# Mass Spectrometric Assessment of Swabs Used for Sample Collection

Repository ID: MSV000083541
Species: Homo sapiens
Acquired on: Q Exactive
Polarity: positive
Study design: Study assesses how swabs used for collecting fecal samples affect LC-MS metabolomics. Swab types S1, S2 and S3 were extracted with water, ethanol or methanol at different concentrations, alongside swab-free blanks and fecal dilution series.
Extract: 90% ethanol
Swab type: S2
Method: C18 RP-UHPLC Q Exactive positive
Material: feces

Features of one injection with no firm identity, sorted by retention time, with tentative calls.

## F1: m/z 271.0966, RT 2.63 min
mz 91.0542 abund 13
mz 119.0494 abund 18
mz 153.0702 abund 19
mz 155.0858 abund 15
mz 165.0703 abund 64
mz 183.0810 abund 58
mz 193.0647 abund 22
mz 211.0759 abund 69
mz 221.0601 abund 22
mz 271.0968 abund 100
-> [M+H]+ of C16H14O4; a weak lead is COc1cc(C=Cc2ccc(O)c(C=O)c2)ccc1O or something close to it. Class: Stilbenes.
Fragment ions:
- 271.0968 C16H15O4+ (precursor)
- 221.0601 C15H9O2+ (loss of CH6O2)
- 211.0759 C14H11O2+ (loss of C2H4O2)
- 193.0647 C14H9O+ (loss of C2H6O3)
- 183.0810 C13H11O+ (loss of C3H4O3)
- 165.0703 C13H9+
- 155.0858 C12H11+
- 153.0702 C12H9+
- 119.0494 C8H7O+
- 91.0542 C7H7+
Chance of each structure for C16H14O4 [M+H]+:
- COc1cc(C=Cc2ccc(O)c(C=O)c2)ccc1O: 12%
- COc1cc(C=Cc2ccc(O)cc2)cc(C=O)c1O (in silico): 5%
- other: 83%

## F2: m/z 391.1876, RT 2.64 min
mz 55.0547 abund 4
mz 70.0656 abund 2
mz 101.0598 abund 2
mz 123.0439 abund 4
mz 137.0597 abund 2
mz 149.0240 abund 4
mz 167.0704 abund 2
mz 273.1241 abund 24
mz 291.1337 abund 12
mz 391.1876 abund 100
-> By mass alone: 101.0598 C5H9O2+, 70.0656 C4H8N+, 55.0547 C4H7+.

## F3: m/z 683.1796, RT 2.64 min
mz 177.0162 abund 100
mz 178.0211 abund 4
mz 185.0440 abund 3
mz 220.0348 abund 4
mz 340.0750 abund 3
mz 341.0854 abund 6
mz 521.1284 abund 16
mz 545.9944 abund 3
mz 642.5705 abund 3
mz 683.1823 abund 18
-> Likely formula C28H36O18 ([M+Na]+, ion C28H36NaO18+). Class: Tannins.
Fragment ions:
- 683.1823 C28H36NaO18+ (precursor)
- 521.1284 C22H26NaO13+
- 341.0854 C13H18NaO9+
- 177.0162 C7H6NaO4+
Chance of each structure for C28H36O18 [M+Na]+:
- COc1cc(C(=O)OCC2OC(Oc3cc(O)c(OC4OC(CO)C(O)C(O)C4O)c(OC)c3)C(O)C(O)C2O)cc(OC)c1O (in silico): 14%
- COc1cc(C(=O)OCC2OC(Oc3c(O)cc(OC4OC(CO)C(O)C(O)C4O)cc3OC)C(O)C(O)C2O)cc(OC)c1O (in silico): 3%
- other: 83%

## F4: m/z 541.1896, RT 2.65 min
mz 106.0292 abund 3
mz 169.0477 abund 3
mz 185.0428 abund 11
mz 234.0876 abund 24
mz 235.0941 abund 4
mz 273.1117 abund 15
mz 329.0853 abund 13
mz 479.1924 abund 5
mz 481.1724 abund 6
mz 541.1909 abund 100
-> Best ion formula, uncertain: C23H34NaO13+.
Fragment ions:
- 541.1909 C23H34NaO13+ (precursor)
- 481.1724 C23H29O11+ (loss of H5NaO2)
- 329.0853 C12H18NaO9+
- 273.1117 C16H17O4+
- 235.0941 C11H16NaO4+
- 234.0876 C11H15NaO4+•
- 185.0428 C6H10NaO5+
- 169.0477 C6H10NaO4+

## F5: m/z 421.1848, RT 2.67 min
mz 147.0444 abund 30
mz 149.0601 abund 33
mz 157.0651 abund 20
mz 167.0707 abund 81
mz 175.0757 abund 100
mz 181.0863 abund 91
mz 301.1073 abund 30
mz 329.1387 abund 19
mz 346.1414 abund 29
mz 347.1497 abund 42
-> Likely formula C22H28O8 ([M+H]+, ion C22H29O8+).
Fragment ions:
- 347.1497 C19H23O6+ (loss of C3H6O2)
- 346.1414 C19H22O6+•
- 329.1387 C19H21O5+ (loss of C3H8O3)
- 301.1073 C17H17O5+
- 181.0863 C10H13O3+
- 175.0757 C11H11O2+
- 167.0707 C9H11O3+
- 157.0651 C11H9O+
- 149.0601 C9H9O2+
- 147.0444 C9H7O2+

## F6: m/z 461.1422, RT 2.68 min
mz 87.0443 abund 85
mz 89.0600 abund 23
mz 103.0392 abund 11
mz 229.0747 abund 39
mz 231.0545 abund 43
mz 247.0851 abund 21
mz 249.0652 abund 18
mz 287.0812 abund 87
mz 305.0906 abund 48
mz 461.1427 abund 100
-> By mass alone: 103.0392 C4H7O3+, 89.0600 C4H9O2+, 87.0443 C4H7O2+.

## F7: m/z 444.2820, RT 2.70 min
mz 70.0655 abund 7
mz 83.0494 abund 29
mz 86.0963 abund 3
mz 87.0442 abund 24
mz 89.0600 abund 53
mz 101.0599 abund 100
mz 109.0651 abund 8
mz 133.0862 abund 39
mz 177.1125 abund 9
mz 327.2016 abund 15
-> Likely formula C19H38O10 ([M+NH4]+, ion C19H42NO10+).
Fragment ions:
- 327.2016 C14H31O8+
- 177.1125 C8H17O4+
- 133.0862 C6H13O3+
- 109.0651 C7H9O+
- 101.0599 C5H9O2+
- 89.0600 C4H9O2+
- 87.0442 C4H7O2+
- 83.0494 C5H7O+

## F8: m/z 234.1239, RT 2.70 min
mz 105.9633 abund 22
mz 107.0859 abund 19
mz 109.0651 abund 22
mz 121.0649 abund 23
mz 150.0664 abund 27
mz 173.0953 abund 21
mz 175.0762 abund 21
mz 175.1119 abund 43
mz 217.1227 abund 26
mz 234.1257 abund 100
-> By mass alone: 121.0649 C8H9O+, 109.0651 C7H9O+, 107.0859 C8H11+.

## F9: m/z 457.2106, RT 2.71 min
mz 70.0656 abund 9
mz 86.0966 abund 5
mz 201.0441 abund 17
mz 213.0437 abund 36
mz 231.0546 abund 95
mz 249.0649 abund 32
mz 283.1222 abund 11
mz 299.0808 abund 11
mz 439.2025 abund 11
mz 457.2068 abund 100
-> Tentative formulas, best first: C20H33N4O6S+ (97% of fragment height). By mass alone: 86.0966 C5H12N+, 70.0656 C4H8N+.

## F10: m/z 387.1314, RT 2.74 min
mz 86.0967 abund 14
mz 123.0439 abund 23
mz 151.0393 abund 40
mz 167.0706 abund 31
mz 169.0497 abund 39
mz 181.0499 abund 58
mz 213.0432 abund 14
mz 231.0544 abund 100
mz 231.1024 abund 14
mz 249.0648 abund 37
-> By mass alone: 86.0967 C5H12N+.

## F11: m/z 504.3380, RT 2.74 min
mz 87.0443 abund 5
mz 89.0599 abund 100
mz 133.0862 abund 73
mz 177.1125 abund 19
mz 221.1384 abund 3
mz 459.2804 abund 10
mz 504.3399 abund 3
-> Tentatively CCOCCOCCOCCOCCOCCOCCOCCOCCOCCOCCO (C22H46O11, [M+NH4]+). Class: Organooxygen compounds.
Fragment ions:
- 504.3399 C22H50NO11+ (precursor)
- 459.2804 C20H43O11+ (loss of C2H7N)
- 177.1125 C8H17O4+
- 133.0862 C6H13O3+
- 89.0599 C4H9O2+
- 87.0443 C4H7O2+
Chance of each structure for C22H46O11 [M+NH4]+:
- CCOCCOCCOCCOCCOCCOCCOCCOCCOCCOCCO: 64%
- OCCOCCOCCOCCOCCCCOCCOCCOCCOCCOCCO: 3%
- other: 33%

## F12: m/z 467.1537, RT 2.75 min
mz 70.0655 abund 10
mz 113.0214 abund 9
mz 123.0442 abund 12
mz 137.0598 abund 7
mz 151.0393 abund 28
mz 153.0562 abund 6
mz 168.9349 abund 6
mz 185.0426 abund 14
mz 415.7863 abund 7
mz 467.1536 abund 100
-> By mass alone: 123.0442 C7H7O2+, 70.0655 C4H8N+.

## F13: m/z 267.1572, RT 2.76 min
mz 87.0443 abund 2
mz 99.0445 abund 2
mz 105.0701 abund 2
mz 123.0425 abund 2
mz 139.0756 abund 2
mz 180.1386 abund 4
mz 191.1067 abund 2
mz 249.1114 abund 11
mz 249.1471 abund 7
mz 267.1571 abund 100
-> Likely formula C13H24O4 ([M+Na]+, ion C13H24NaO4+). This ion alone may not settle the call.
Fragment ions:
- 267.1571 C13H24NaO4+ (precursor)
- 249.1471 C13H22NaO3+ (loss of H2O)
- 139.0756 C8H11O2+
- 123.0425 C5H8NaO2+
- 105.0701 C8H9+
- 99.0445 C5H7O2+
- 87.0443 C4H7O2+

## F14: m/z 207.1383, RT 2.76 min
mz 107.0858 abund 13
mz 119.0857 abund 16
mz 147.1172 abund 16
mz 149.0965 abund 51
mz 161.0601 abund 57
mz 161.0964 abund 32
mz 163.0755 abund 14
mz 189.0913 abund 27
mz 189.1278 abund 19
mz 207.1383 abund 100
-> Ion formula C13H19O2+; adduct and structure open.
Fragment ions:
- 207.1383 C13H19O2+ (precursor)
- 189.1278 C13H17O+ (loss of H2O)
- 163.0755 C10H11O2+ (loss of C3H8)
- 161.0964 C11H13O+ (loss of C2H6O)
- 149.0965 C10H13O+ (loss of C3H6O)
- 147.1172 C11H15+ (loss of C2H4O2)
- 119.0857 C9H11+ (loss of C4H8O2)
- 107.0858 C8H11+
Chance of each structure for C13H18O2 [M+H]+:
- 3,5,5-trimethyl-4-[(E)-3-oxobut-1-enyl]cyclohex-3-en-1-one, CC(=O)C=CC1=C(C)CC(=O)CC1(C)C: 10%
- 4-Oxo-b-ionone, CC(=O)C=CC1=C(C)C(=O)CCC1(C)C: 5%
- other: 85%

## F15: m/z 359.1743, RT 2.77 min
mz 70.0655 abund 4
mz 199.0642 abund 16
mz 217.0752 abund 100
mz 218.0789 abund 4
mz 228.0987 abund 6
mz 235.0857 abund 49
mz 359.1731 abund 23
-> Likely metal adduct ion.

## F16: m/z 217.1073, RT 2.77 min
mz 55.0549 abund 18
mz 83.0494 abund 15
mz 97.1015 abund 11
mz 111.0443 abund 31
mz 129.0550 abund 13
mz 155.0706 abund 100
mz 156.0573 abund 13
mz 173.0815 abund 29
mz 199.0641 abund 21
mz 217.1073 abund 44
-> Likely formula C10H16O5 ([M+H]+, ion C10H17O5+).
Fragment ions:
- 217.1073 C10H17O5+ (precursor)
- 173.0815 C8H13O4+ (loss of C2H4O)
- 155.0706 C8H11O3+ (loss of C2H6O2)
- 129.0550 C6H9O3+ (loss of C4H8O2)
- 111.0443 C6H7O2+
- 97.1015 C7H13+
- 83.0494 C5H7O+
- 55.0549 C4H7+
Chance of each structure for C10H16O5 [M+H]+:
- Lactone G (AA-DEG), O=C1CCCCC(=O)OCCOCCO1: 22%
- other: 78%

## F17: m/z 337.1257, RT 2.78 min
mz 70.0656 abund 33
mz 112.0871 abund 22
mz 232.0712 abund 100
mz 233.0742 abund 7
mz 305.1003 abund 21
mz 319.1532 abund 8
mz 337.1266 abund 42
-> Tentative formulas, best first: C13H17N6O5+ (79% of fragment height). If right, neutral C13H16N6O5, [M+H]+. Under C13H17N6O5+: fragments: 305.1003 C12H13N6O4+, 232.0712 C11H10N3O3+, 112.0871 C5H10N3+, 70.0656 C4H8N+. Precursor loses CH4O to 305.1003.

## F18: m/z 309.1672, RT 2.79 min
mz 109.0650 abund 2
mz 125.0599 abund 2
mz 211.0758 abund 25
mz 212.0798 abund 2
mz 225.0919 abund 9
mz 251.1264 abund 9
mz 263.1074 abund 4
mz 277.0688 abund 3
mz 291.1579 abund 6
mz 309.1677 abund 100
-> Ion formula C15H26NaO5+; adduct and structure open. This scan alone may not settle the call.

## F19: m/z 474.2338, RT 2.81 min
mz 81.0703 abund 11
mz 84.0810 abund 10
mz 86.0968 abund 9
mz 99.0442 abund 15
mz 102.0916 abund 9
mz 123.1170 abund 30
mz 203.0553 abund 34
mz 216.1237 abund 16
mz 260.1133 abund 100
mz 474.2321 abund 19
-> Best ion formula, uncertain: C22H36NO10+.
Fragment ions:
- 474.2321 C22H36NO10+ (precursor)
- 260.1133 C11H18NO6+
- 216.1237 C10H18NO4+
- 203.0553 C8H11O6+
- 123.1170 C9H15+
- 102.0916 C5H12NO+
- 99.0442 C5H7O2+
- 86.0968 C5H12N+
- 84.0810 C5H10N+
- 81.0703 C6H9+

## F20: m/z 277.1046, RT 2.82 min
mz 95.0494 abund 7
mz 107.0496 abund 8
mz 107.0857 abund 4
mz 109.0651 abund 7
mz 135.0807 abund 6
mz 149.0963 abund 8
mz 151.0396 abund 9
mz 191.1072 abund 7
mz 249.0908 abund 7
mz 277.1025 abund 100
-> By mass alone: 149.0963 C10H13O+, 135.0807 C9H11O+, 109.0651 C7H9O+, 107.0857 C8H11+, 107.0496 C7H7O+, 95.0494 C6H7O+.

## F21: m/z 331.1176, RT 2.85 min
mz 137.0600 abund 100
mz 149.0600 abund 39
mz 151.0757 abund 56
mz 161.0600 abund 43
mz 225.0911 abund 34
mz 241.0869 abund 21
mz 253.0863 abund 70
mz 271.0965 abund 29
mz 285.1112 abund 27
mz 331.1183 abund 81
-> [M+H]+ of C18H18O6; a weak lead is Ficusal, COc1cc(C2Oc3c(OC)cc(C=O)cc3C2CO)ccc1O or something close to it.
Fragment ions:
- 331.1183 C18H19O6+ (precursor)
- 271.0965 C16H15O4+ (loss of C2H4O2)
- 253.0863 C16H13O3+ (loss of C2H6O3)
- 241.0869 C15H13O3+ (loss of C3H6O3)
- 225.0911 C15H13O2+
- 161.0600 C10H9O2+
- 151.0757 C9H11O2+
- 149.0600 C9H9O2+
- 137.0600 C8H9O2+
Chance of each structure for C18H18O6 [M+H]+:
- Ficusal, COc1cc(C2Oc3c(OC)cc(C=O)cc3C2CO)ccc1O: 34%
- COc1cc(O)cc(C2Oc3c(OC)cc(C=O)cc3C2CO)c1: 10%
- other: 56%

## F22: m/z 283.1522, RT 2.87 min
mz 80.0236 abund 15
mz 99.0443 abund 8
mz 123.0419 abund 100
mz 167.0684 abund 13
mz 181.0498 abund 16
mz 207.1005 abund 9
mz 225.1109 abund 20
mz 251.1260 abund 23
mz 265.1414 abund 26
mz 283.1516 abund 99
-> Precursor loses H2O to 265.1414, CH4O to 251.1260. By mass alone: 99.0443 C5H7O2+.

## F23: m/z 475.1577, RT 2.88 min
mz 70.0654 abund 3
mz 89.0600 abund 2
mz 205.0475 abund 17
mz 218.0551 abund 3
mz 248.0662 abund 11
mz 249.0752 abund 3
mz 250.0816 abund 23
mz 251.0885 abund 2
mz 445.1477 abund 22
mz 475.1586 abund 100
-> Precursor loses CH2O to 445.1477. By mass alone: 89.0600 C4H9O2+, 70.0654 C4H8N+.

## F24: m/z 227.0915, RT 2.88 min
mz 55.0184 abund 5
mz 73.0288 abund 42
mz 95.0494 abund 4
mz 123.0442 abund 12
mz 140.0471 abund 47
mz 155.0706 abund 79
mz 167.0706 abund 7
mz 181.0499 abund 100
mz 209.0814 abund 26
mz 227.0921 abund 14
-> [M+H]+ of C11H14O5, probably COc1cc(C(=O)CCO)cc(OC)c1O. Class: Organooxygen compounds.
Fragment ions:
- 227.0921 C11H15O5+ (precursor)
- 209.0814 C11H13O4+ (loss of H2O)
- 181.0499 C9H9O4+ (loss of C2H6O)
- 167.0706 C9H11O3+ (loss of C2H4O2)
- 155.0706 C8H11O3+ (piece *c1cc(OC)c(O)c(OC)c1)
- 140.0471 C7H8O3+•
- 123.0442 C7H7O2+
- 73.0288 C3H5O2+
- 55.0184 C3H3O+
Chance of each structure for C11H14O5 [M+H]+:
- COc1cc(C(=O)CCO)cc(OC)c1O: 73%
- other: 27%

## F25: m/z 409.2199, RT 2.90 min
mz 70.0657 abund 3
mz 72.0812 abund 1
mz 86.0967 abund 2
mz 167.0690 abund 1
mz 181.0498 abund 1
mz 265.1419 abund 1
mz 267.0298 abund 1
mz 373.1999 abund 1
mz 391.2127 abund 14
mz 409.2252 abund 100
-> By mass alone: 86.0967 C5H12N+, 72.0812 C4H10N+, 70.0657 C4H8N+.

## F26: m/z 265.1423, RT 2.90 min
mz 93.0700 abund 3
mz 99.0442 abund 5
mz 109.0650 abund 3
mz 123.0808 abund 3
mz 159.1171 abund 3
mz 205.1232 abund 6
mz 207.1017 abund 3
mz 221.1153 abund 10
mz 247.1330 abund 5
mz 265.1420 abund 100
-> Precursor loses H2O to 247.1330. By mass alone: 159.1171 C12H15+, 123.0808 C8H11O+, 109.0650 C7H9O+, 99.0442 C5H7O2+, 93.0700 C7H9+.

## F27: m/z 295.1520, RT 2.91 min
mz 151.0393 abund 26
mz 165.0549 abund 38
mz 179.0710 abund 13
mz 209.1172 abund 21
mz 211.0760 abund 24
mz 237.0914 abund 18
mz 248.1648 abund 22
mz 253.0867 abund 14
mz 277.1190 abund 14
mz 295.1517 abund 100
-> Best ion formula, uncertain: C14H24NaO5+. This ion alone may not settle the call.
Fragment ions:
- 295.1517 C14H24NaO5+ (precursor)
- 209.1172 C12H17O3+ (loss of C2H7NaO2)
- 151.0393 C8H7O3+

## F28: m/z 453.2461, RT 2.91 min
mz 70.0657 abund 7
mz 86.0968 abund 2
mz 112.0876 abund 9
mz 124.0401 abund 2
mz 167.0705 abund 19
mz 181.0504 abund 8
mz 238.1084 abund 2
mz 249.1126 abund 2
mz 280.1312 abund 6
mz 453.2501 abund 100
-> By mass alone: 124.0401 C6H6NO2+, 86.0968 C5H12N+, 70.0657 C4H8N+.

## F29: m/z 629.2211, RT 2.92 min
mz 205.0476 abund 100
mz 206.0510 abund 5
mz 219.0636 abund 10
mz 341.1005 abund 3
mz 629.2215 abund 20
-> Likely formula C30H38O13 ([M+Na]+, ion C30H38NaO13+).
Fragment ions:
- 629.2215 C30H38NaO13+ (precursor)
- 219.0636 C10H12NaO4+
- 205.0476 C9H10NaO4+

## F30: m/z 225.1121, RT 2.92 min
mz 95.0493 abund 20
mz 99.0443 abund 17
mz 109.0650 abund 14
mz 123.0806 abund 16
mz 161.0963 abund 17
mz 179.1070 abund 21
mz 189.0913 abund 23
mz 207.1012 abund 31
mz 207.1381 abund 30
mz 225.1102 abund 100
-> Precursor loses H2O to 207.1012, 2 H2O to 189.0913, CH2O2 to 179.1070, CH2O2 + H2O to 161.0963. By mass alone: 123.0806 C8H11O+, 109.0650 C7H9O+, 99.0443 C5H7O2+, 95.0493 C6H7O+.

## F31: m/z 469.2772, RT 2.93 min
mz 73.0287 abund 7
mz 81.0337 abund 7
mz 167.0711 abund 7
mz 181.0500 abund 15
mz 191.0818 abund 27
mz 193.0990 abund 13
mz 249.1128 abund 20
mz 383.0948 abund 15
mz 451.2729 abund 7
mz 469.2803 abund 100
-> By mass alone: 167.0711 C9H11O3+, 81.0337 C5H5O+, 73.0287 C3H5O2+.

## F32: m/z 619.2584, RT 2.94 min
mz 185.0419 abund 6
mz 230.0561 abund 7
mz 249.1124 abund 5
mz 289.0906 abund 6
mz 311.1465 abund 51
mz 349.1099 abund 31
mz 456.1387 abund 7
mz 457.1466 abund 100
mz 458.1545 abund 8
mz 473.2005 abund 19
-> Likely formula C26H44O15 ([M+Na]+, ion C26H44NaO15+).
Fragment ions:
- 473.2005 C20H34NaO11+
- 349.1099 C12H22NaO10+
- 311.1465 C14H24NaO6+
- 289.0906 C10H18NaO8+
- 249.1124 C14H17O4+
- 185.0419 C6H10NaO5+

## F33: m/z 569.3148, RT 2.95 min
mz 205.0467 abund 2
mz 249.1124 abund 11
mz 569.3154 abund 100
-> [M+Na]+ of C24H50O13, probably dodecaethylene glycol, OCCOCCOCCOCCOCCOCCOCCOCCOCCOCCOCCOCCO. Class: Organooxygen compounds. This ion alone may not settle the call.
Fragment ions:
- 569.3154 C24H50NaO13+ (precursor)
- 249.1124 C14H17O4+

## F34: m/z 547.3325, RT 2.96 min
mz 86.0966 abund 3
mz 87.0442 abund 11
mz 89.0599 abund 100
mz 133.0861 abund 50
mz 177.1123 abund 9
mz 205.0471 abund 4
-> [M+H]+ of C24H50O13; probably dodecaethylene glycol, OCCOCCOCCOCCOCCOCCOCCOCCOCCOCCOCCOCCO or a near isomer. Class: Organooxygen compounds.
Fragment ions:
- 177.1123 C8H17O4+
- 133.0861 C6H13O3+
- 89.0599 C4H9O2+
- 87.0442 C4H7O2+
Chance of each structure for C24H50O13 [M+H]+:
- dodecaethylene glycol, OCCOCCOCCOCCOCCOCCOCCOCCOCCOCCOCCOCCO: 42%
- other: 58%
